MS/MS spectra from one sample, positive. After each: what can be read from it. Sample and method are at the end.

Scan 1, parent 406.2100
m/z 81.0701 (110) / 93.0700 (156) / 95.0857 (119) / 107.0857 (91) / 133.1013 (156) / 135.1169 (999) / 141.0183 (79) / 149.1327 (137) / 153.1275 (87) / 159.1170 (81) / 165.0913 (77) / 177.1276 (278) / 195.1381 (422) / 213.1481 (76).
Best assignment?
Ion C18H32NO9+, likely [M+NH4]+ of C18H28O9; structure open. This scan alone may not settle the call. Confidence 0.75. Retention time: 3.4 min.
Peak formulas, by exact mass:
- 81.0701: C6H9+
- 93.0700: C7H9+
- 95.0857: C7H11+
- 107.0857: C8H11+
- 133.1013: C10H13+
- 135.1169: C10H15+
- 141.0183: C6H5O4+
- 149.1327: C11H17+
- 153.1275: C10H17O+
- 159.1170: C12H15+
- 165.0913: C10H13O2+
- 177.1276: C12H17O+
- 195.1381: C12H19O2+
- 213.1481: C12H21O3+

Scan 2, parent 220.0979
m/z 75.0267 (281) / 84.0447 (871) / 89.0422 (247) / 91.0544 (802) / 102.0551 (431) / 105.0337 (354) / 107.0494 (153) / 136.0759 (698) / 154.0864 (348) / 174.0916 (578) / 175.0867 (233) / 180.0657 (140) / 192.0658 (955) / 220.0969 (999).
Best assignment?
Best ion formula, uncertain: C12H14NO3+. This scan alone may not settle the call. Confidence 0.89. Retention time: 1.9 min.
Peak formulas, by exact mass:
- 84.0447: C4H6NO+
- 91.0544: C7H7+
- 102.0551: C4H8NO2+
- 105.0337: C7H5O+
- 107.0494: C7H7O+
- 136.0759: C8H10NO+ loss of C4H4O2
- 154.0864: C8H12NO2+ loss of C4H2O
- 174.0916: C11H12NO+ loss of CH2O2
- 180.0657: C9H10NO3+ loss of C3H4
- 192.0658: C10H10NO3+ loss of C2H4
- 220.0969: precursor

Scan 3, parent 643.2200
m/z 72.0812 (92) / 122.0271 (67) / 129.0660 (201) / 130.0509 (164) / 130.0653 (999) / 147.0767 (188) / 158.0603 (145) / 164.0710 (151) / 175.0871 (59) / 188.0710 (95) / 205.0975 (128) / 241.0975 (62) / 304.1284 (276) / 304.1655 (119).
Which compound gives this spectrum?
Best ion formula, uncertain: C24H44KO17+. Another ion of the same compound would help confirm this. Some main peaks are unassigned, so the spectrum may be mixed. Retention time: 2.1 min.

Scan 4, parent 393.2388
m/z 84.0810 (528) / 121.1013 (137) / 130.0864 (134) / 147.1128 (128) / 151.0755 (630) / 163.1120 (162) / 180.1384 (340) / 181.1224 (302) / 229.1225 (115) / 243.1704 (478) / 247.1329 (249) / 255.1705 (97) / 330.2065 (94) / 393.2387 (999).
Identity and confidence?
Ion C21H33N2O5+, likely [M+H]+ of C21H32N2O5; structure open. Confidence 0.75. Retention time: 2.8 min.
Peak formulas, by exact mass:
- 84.0810: C5H10N+
- 121.1013: C9H13+
- 130.0864: C6H12NO2+
- 147.1128: C6H15N2O2+
- 151.0755: C9H11O2+
- 163.1120: C11H15O+
- 180.1384: C11H18NO+
- 181.1224: C11H17O2+
- 229.1225: C15H17O2+
- 243.1704: C12H23N2O3+
- 247.1329: C15H19O3+
- 255.1705: C13H23N2O3+
- 330.2065: C20H28NO3+ loss of CH5NO2
- 393.2387: precursor

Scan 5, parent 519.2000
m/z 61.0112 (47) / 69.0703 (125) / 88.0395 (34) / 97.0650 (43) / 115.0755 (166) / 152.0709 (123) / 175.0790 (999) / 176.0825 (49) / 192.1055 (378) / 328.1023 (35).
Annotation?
By mass alone: 152.0709 C8H10NO2+, 69.0703 C5H9+. Retention time: 1.9 min.

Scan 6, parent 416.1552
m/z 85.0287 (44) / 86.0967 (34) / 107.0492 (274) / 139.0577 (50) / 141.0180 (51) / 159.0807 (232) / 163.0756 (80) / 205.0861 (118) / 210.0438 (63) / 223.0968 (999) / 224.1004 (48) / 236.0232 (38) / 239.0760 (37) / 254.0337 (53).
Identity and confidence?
Ion C18H26NO10+, likely [M+NH4]+ of C18H22O10; structure open. Confidence 0.82. Retention time: 1.3 min.
Peak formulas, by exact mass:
- 85.0287: C4H5O2+
- 107.0492: C7H7O+
- 141.0180: C6H5O4+
- 159.0807: C11H11O+
- 163.0756: C10H11O2+
- 205.0861: C12H13O3+
- 223.0968: C12H15O4+

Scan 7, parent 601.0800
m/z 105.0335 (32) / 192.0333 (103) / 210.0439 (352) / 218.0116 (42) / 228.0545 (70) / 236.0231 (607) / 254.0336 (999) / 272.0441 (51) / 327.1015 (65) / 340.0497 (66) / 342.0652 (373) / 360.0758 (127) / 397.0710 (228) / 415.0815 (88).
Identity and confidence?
Candidate ion formulas, none certain: C23H25N2O13S2+, score 0.41. Retention time: 1.4 min.

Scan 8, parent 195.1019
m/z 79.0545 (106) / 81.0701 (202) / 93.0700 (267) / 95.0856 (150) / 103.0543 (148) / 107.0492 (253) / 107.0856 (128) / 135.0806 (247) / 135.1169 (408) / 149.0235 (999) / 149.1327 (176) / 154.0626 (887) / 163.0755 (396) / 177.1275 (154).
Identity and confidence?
Ion C11H15O3+, likely [M+H]+ of C11H14O3; structure open. Confidence 0.73. Retention time: 2.9 min.
Possible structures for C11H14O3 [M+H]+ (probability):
- Methoxyeugenol, C=CCc1cc(OC)c(O)c(OC)c1 0.35
- C=CCc1cc(O)c(OC)c(OC)c1 0.04
- none of these 0.61
Peak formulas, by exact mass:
- 79.0545: C6H7+
- 81.0701: C6H9+
- 93.0700: C7H9+
- 95.0856: C7H11+
- 103.0543: C8H7+ loss of C3H8O3
- 107.0492: C7H7O+ loss of C4H8O2
- 107.0856: C8H11+ loss of C3H4O3
- 135.0806: C9H11O+ loss of C2H4O2
- 154.0626: C8H10O3+•
- 163.0755: C10H11O2+ loss of CH4O

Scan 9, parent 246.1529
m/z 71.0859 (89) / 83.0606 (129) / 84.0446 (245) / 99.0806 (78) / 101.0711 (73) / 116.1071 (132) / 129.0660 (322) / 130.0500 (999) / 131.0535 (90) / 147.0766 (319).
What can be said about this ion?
Likely hexanoylglutamine, CCCCCC(=O)NC(CCC(N)=O)C(=O)O or a close isomer (C11H20N2O4, [M+H]+). The selected precursor is its M+1 isotope peak. Confidence 0.71. Retention time: 2.0 min.

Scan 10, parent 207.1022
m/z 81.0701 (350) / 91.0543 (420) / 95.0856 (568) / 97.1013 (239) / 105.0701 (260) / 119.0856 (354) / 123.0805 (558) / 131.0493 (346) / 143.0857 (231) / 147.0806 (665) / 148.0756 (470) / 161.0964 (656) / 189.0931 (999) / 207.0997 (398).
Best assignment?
Mass differences fit CH2O2 to 161.0964, C2H4O2 to 147.0806, CH2O2 + H2O to 143.0857. By mass alone: 143.0857 C11H11+, 119.0856 C9H11+, 105.0701 C8H9+, 97.1013 C7H13+, 95.0856 C7H11+, 91.0543 C7H7+, 81.0701 C6H9+. Retention time: 2.2 min.

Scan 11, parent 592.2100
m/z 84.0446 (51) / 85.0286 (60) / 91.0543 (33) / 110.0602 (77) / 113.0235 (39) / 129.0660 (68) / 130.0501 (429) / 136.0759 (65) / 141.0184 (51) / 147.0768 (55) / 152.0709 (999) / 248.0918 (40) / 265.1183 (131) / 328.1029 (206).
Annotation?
By mass alone: 152.0709 C8H10NO2+, 147.0768 C5H11N2O3+, 136.0759 C8H10NO+, 130.0501 C5H8NO3+, 129.0660 C5H9N2O2+, 85.0286 C4H5O2+, 84.0446 C4H6NO+. Candidate ion formulas, none certain: C22H34N5O14+, score 0.29. Retention time: 1.8 min.

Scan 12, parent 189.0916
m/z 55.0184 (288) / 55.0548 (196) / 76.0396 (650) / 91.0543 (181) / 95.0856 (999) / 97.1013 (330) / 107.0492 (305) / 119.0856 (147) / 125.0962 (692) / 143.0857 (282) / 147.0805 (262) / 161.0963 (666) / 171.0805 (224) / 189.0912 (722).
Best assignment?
Composition C12H13O2+; not identified further. Confidence 0.99. Retention time: 2.7 min.
Peak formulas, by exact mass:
- 55.0184: C3H3O+
- 55.0548: C4H7+
- 91.0543: C7H7+ loss of C5H6O2
- 107.0492: C7H7O+ loss of C5H6O
- 119.0856: C9H11+ loss of C3H2O2
- 143.0857: C11H11+ loss of CH2O2
- 147.0805: C10H11O+ loss of C2H2O
- 161.0963: C11H13O+ loss of CO
- 171.0805: C12H11O+ loss of H2O
- 189.0912: precursor

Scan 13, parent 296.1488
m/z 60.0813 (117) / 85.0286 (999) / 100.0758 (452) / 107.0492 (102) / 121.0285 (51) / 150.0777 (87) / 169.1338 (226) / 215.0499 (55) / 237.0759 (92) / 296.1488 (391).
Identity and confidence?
Ion C15H22NO5+, likely [M+H]+ of C15H21NO5; structure open. Confidence 0.85. Retention time: 0.7 min.
Possible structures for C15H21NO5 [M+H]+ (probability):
- 4-hydroxyphenylacetoylcarnitine, C[N+](C)(C)CC(CC(=O)[O-])OC(=O)Cc1ccc(O)cc1 0.26
- none of these 0.74
Peak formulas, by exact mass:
- 60.0813: C3H10N+
- 85.0286: C4H5O2+
- 100.0758: C5H10NO+
- 107.0492: C7H7O+
- 121.0285: C7H5O2+
- 237.0759: C12H13O5+ loss of C3H9N
- 296.1488: precursor

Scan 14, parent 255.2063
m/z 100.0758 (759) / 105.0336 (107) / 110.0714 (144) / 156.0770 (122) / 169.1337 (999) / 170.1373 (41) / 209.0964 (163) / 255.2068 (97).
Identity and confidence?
Candidate ion formulas, none certain: C14H27N2O2+, score 0.35. Retention time: 1.6 min.

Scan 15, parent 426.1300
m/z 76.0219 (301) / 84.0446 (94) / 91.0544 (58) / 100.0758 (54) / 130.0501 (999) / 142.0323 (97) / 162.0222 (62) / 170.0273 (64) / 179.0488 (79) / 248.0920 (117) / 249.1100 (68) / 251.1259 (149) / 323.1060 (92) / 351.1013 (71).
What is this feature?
By mass alone: 130.0501 C5H8NO3+, 91.0544 C7H7+, 84.0446 C4H6NO+. Retention time: 2.3 min.

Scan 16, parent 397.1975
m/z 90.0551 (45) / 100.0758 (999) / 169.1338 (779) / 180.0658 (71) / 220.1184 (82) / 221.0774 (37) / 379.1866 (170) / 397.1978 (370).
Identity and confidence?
Mass differences fit H2O to 379.1866. Candidate ion formulas, none certain: C19H29N2O7+, score 0.82. The first would be C19H28N2O7 as [M+H]+. If C19H29N2O7+: main product ions: 379.1866 C19H27N2O6+, 220.1184 C9H18NO5+, 180.0658 C9H10NO3+, 169.1338 C9H17N2O+, 100.0758 C5H10NO+, 90.0551 C3H8NO2+. Retention time: 0.7 min.

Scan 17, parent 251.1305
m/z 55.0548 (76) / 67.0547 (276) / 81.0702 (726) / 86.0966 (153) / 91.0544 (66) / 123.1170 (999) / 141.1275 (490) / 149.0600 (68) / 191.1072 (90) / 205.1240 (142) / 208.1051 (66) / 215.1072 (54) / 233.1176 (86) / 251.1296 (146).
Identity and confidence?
Mass differences fit CH2O2 to 205.1240. By mass alone: 123.1170 C9H15+, 91.0544 C7H7+, 86.0966 C5H12N+, 81.0702 C6H9+, 67.0547 C5H7+, 55.0548 C4H7+. Retention time: 3.1 min.

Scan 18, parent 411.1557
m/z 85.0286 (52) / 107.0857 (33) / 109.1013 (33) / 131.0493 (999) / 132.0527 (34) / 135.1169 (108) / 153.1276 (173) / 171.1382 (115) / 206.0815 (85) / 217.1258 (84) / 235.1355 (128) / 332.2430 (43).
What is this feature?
Best ion formula, uncertain: C22H23N2O6+. Confidence 0.77. Retention time: 2.7 min.
Possible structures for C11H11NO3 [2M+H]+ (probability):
- N-Cinnamoylglycine, O=C(O)CNC(=O)C=Cc1ccccc1 0.30
- (2-aminoacetyl) 3-phenylprop-2-enoate, NCC(=O)OC(=O)C=Cc1ccccc1 0.03
- none of these 0.67
Peak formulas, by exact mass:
- 85.0286: C4H5O2+
- 131.0493: C9H7O+
- 135.1169: C10H15+
- 153.1276: C10H17O+
- 206.0815: C11H12NO3+
- 235.1355: C17H17N+•

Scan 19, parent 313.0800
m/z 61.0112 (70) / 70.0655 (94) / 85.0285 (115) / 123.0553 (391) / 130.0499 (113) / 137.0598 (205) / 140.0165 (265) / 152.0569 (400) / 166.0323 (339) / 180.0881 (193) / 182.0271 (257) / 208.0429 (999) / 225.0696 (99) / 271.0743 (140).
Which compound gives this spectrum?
By mass alone: 130.0499 C5H8NO3+, 85.0285 C4H5O2+, 70.0655 C4H8N+. Retention time: 1.1 min.

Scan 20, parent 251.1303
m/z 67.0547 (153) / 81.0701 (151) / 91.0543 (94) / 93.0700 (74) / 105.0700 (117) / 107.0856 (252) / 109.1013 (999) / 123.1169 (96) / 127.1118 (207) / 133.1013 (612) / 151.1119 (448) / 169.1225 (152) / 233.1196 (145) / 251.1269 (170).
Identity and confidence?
Mass differences fit H2O to 233.1196. By mass alone: 133.1013 C10H13+, 123.1169 C9H15+, 109.1013 C8H13+, 107.0856 C8H11+, 105.0700 C8H9+, 93.0700 C7H9+, 91.0543 C7H7+, 81.0701 C6H9+, 67.0547 C5H7+. Candidate ion formulas, none certain: C11H23O4S+, score 0.16. Retention time: 2.6 min.

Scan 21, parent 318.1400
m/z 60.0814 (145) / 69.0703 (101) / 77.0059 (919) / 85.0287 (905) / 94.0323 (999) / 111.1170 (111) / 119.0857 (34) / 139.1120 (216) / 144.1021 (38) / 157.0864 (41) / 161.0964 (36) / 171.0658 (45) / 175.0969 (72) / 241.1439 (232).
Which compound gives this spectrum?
By mass alone: 111.1170 C8H15+, 85.0287 C4H5O2+, 69.0703 C5H9+, 60.0814 C3H10N+. Retention time: 2.1 min.

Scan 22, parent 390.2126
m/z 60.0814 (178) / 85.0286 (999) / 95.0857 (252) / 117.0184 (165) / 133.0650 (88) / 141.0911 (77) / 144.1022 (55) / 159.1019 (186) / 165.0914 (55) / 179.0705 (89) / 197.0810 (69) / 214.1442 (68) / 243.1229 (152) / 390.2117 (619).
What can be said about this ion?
A weak lead: CAR 11:2;O4, C18H31NO8, [M+H]+. Confidence 0.83. Retention time: 2.3 min.
Peak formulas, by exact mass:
- 60.0814: C3H10N+
- 85.0286: C4H5O2+
- 95.0857: C7H11+
- 117.0184: C4H5O4+
- 133.0650: C9H9O+
- 141.0911: C8H13O2+
- 144.1022: C7H14NO2+
- 159.1019: C8H15O3+
- 165.0914: C10H13O2+
- 179.0705: C10H11O3+
- 197.0810: C10H13O4+
- 214.1442: C11H20NO3+
- 243.1229: C12H19O5+
- 390.2117: precursor

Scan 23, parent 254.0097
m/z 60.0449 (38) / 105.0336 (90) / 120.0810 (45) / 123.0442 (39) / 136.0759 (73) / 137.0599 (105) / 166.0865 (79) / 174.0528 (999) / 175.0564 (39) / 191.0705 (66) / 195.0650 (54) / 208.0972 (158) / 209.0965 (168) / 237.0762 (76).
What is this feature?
Tentatively Paracetamol sulfate, CC(=O)Nc1ccc(OS(=O)(=O)O)cc1 (C8H9NO5S, [M+Na]+). Confidence 0.56. Retention time: 1.4 min.
Peak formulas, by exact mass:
- 105.0336: C7H5O+
- 137.0599: C8H9O2+
- 174.0528: C8H9NNaO2+ loss of SO3

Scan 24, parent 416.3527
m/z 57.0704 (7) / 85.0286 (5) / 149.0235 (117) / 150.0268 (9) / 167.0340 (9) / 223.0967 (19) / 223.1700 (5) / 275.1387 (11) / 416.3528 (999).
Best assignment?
Best ion formula, uncertain: C27H46NO2+. This scan alone may not settle the call. Retention time: 3.2 min.

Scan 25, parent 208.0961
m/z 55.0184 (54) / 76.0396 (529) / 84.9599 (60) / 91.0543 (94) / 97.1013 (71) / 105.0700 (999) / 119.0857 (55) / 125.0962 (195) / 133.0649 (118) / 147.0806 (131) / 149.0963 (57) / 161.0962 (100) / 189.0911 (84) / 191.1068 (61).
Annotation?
Likely Phenylpropionylglycine, O=C(O)CNC(=O)CCc1ccccc1 (C11H13NO3, [M+H]+). Class: Carboxylic acids and derivatives. Confidence 0.70. Retention time: 2.5 min.
Possible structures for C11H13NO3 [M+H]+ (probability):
- Phenylpropionylglycine, O=C(O)CNC(=O)CCc1ccccc1 0.70
- none of these 0.30
Peak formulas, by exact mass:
- 55.0184: C3H3O+
- 76.0396: C2H6NO2+
- 91.0543: C7H7+ benzyl/tropylium
- 105.0700: C8H9+ (*CCc1ccccc1)
- 119.0857: C9H11+ loss of C2H3NO3
- 125.0962: C8H13O+ loss of C3HNO2
- 133.0649: C9H9O+ (*C(=O)CCc1ccccc1)
- 147.0806: C10H11O+ loss of CH3NO2
- 149.0963: C10H13O+ loss of CHNO2

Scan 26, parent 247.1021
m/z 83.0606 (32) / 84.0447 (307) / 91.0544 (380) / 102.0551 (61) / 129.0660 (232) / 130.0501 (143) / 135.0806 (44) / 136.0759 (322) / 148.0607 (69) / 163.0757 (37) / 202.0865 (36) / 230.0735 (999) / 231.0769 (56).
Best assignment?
By mass alone: 130.0501 C5H8NO3+, 129.0660 C5H9N2O2+, 102.0551 C4H8NO2+, 84.0447 C4H6NO+. Retention time: 2.4 min.

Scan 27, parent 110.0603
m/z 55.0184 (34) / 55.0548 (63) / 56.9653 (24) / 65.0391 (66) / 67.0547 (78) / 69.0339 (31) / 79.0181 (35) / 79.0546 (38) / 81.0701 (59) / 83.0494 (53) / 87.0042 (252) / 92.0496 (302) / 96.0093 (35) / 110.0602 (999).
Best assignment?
Ion C6H8NO+, likely [M+H]+ of C6H7NO; structure open. Confidence 0.88. Retention time: 1.5 min.
Possible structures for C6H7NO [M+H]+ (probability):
- 2-aminophenol, Nc1ccccc1O 0.05
- 2-methyl-4-oxopent-2-enenitrile, CC(=O)C=C(C)C#N 0.04
- 3-oxocyclopentanecarbonitrile, N#CC1CCC(=O)C1 0.03
- none of these 0.88
Peak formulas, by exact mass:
- 55.0184: C3H3O+ loss of C3H5N
- 55.0548: C4H7+ loss of C2HNO
- 65.0391: C5H5+ loss of CH3NO
- 67.0547: C5H7+ loss of HNCO
- 69.0339: C4H5O+ loss of C2H3N
- 79.0181: C5H3O+ loss of CH5N
- 83.0494: C5H7O+ loss of HCN
- 92.0496: C6H6N+ loss of H2O
- 110.0602: precursor

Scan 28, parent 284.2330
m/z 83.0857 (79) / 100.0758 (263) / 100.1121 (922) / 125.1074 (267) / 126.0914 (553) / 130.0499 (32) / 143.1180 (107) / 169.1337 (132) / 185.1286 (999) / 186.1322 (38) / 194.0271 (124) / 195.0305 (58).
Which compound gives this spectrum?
Best ion formula, uncertain: C15H30N3O2+. Confidence 0.56. Retention time: 0.6 min.
Peak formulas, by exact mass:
- 83.0857: C6H11+
- 100.0758: C5H10NO+
- 100.1121: C6H14N+
- 125.1074: C7H13N2+
- 126.0914: C7H12NO+
- 143.1180: C7H15N2O+
- 169.1337: C9H17N2O+
- 185.1286: C9H17N2O2+ loss of C6H13N

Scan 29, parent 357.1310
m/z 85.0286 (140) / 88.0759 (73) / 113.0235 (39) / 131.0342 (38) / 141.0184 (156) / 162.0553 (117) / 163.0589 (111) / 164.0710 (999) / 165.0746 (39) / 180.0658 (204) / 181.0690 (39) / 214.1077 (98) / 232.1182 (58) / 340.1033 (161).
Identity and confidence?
By mass alone: 88.0759 C4H10NO+, 85.0286 C4H5O2+. Retention time: 2.1 min.

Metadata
Organism: Homo sapiens
Instrument: Q Exactive
Clinical group: healthy
Method: C18 positive ESI, Q Exactive
Extract: methanol
Material: urine
Project: Amerindians UrbanizationGradient
Tags: feces, urine, skin, urban
Accession: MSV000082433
